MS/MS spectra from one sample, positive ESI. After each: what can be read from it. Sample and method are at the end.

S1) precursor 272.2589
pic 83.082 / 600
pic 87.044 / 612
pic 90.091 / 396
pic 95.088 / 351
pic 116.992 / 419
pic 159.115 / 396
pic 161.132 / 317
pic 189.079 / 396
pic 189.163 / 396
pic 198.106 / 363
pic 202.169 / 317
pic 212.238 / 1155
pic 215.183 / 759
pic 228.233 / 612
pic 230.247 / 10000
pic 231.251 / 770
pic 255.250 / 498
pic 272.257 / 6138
C16H34NO2+; most likely C16H33NO2 as [M+H]+. No structure assigned. This scan alone may not settle the call. (p = 0.70). Observed at 359 s.
Fragment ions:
  87.044: C4H7O2+ (loss of C12H27N)
  212.238: C14H30N+ (loss of C2H4O2)
  230.247: C14H32NO+ (loss of C2H2O)
  272.257: C16H34NO2+ (precursor)

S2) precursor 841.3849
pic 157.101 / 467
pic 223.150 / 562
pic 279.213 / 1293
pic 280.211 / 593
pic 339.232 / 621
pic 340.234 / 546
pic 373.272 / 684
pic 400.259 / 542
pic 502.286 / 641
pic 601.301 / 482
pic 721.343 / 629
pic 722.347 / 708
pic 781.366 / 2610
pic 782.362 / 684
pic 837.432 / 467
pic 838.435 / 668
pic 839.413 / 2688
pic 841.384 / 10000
Ion formula probably C41H54N8NaO10+. This scan alone may not settle the call. (p = 0.79). Observed at 359 s.
Fragment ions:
  157.101: C12H13+
  279.213: C10H27N6O3+
  339.232: C23H31O2+
  340.234: C16H30N5O3+
  373.272: C24H37O3+
  400.259: C23H34N3O3+
  782.362: C40H51N6NaO9+•
  841.384: C41H54N8NaO10+ (precursor)

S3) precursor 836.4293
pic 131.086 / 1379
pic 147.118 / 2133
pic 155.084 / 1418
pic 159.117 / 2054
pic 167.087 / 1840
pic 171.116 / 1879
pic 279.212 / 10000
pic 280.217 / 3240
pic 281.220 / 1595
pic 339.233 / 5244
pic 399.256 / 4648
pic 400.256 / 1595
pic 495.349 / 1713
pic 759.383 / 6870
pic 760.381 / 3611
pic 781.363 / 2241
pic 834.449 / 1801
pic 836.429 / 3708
Ion formula probably C39H66NO18+. This ion alone may not settle the call. Observed at 360 s.

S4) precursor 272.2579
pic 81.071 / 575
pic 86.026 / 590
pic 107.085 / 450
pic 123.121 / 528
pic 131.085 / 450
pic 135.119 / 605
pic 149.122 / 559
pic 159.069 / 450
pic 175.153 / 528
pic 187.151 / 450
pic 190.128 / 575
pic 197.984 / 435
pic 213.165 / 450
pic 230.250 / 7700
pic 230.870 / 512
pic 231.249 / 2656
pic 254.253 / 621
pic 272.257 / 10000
Ion formula probably C16H34NO2+. Observed at 360 s.

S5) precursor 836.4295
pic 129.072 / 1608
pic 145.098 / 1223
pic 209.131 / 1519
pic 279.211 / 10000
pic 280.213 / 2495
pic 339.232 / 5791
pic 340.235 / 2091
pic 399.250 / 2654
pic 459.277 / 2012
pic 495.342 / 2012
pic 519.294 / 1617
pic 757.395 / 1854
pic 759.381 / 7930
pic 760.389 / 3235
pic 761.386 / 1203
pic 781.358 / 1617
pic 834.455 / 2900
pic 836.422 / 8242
Unassigned. Observed at 361 s.

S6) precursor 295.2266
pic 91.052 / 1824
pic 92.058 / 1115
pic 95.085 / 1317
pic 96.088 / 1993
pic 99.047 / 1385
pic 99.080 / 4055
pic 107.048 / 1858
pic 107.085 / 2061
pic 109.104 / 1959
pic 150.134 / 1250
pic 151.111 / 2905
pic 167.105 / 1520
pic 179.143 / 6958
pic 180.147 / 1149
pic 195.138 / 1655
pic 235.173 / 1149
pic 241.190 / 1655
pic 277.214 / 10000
Ion formula C18H31O3+; adduct and structure open. Observed at 362 s.

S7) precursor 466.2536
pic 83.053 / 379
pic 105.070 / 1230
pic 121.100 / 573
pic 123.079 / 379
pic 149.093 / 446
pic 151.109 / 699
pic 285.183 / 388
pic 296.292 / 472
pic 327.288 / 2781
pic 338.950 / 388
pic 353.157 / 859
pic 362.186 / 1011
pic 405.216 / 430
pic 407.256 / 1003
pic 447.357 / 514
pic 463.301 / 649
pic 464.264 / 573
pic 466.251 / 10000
Low-mass fragments fit 105.070 C8H9+. Observed at 362 s.

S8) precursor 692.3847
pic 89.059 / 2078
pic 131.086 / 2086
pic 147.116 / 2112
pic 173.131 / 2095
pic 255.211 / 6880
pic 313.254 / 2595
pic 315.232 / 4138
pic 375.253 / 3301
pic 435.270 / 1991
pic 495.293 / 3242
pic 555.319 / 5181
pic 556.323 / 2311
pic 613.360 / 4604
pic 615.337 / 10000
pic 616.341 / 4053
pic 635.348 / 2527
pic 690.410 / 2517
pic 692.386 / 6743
Ion formula probably C33H58NO14+. This scan alone may not settle the call. (p = 0.74). Observed at 362 s.
Fragment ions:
  89.059: C4H9O2+
  131.086: C10H11+
  147.116: C11H15+
  173.131: C13H17+
  255.211: C19H27+
  315.232: C21H31O2+
  375.253: C23H35O4+
  555.319: C32H45NO7+•
  615.337: C31H51O12+ (loss of C2H7NO2)
  692.386: C33H58NO14+ (precursor)

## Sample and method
Organism or sample type: Homo sapiens
Acquired on: maXis
Study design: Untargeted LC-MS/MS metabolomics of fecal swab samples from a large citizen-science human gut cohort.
Material: feces
Extract: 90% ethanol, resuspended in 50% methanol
Study: AmericanGut3K dataset
Accession: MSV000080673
